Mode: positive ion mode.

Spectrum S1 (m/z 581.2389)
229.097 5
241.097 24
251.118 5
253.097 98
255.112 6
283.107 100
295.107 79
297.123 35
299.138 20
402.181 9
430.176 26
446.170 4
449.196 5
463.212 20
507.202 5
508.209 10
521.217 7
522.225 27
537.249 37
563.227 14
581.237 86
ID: Precursor loses CO2 to 537.249. C33H33N4O6+; most likely C33H32N4O6 as [M+H]+. No structure assigned. Likely class: Tetrapyrroles and derivatives. (p = 0.74). Retention 3.1 min.
Possible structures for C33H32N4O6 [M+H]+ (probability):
- C#CC1=C(C)C(=O)NC1=Cc1[nH]c(C=C2N=C(C=C3NC(=O)C(C=C)=C3C)C(C)=C2CCC(=O)O)c(CCC(=O)O)c1C (in silico) 0.07
- C=CC1=C(C)C(=Cc2[nH]c(C=C3NC(=O)C(C=CC(=O)O)=C3C)c(C)c2C=C)N=C1C=C1NC(=O)C(CCC(=O)O)=C1C (in silico) 0.03
- other 0.90

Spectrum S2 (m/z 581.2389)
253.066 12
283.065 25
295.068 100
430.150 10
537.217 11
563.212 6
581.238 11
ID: Tentative composition C33H33N4O6+. A better scan would help confirm this. Retention 3.1 min.

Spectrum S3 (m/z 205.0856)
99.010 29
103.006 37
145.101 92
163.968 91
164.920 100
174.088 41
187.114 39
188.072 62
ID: Tentative composition C12H13O3+. A better scan would help confirm this. Retention 3.2 min.

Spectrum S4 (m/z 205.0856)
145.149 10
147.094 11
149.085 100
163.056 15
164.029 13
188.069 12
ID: Tentative composition C12H13O3+. A better scan would help confirm this. Much of the strong signal is not assigned to this ion. Retention 3.2 min.

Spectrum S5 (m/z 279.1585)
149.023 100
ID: Tentatively Dibutyl phthalate, CCCCOC(=O)c1ccccc1C(=O)OCCCC or a related isomer (C16H22O4, [M+H]+). Likely class: Benzene and substituted derivatives. (p = 0.52). Retention 3.2 min.
Possible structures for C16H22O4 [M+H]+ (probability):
- Dibutyl phthalate, CCCCOC(=O)c1ccccc1C(=O)OCCCC 0.52
- Diisobutyl phthalate, CC(C)COC(=O)c1ccccc1C(=O)OCC(C)C 0.07
- MEHP, CCCCC(CC)COC(=O)c1ccccc1C(=O)O 0.05
- other 0.36

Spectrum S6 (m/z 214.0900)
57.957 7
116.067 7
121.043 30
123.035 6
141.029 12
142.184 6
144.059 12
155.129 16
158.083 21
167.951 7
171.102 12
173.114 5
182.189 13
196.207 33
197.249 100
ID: Unassigned. Retention 3.2 min.

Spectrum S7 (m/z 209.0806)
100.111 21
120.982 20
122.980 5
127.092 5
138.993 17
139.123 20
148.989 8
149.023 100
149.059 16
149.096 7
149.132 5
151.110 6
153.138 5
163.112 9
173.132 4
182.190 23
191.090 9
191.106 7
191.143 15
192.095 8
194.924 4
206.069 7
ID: Precursor loses C2H4O2 to 149.059. Tentative composition C11H13O4+. Retention 3.3 min.

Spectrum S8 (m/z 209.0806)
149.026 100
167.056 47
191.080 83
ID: Tentative composition C11H13O4+. A better scan would help confirm this. Much of the strong signal is not assigned to this ion. Retention 3.3 min.

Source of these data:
Sample origin: Homo sapiens
Mass spectrometer: LTQ Velos ETD
Study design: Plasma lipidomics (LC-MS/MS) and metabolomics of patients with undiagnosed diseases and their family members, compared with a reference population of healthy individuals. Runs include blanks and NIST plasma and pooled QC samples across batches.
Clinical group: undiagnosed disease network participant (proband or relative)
Material: blood plasma
Method: LC-MS/MS lipidomics, positive mode
Study: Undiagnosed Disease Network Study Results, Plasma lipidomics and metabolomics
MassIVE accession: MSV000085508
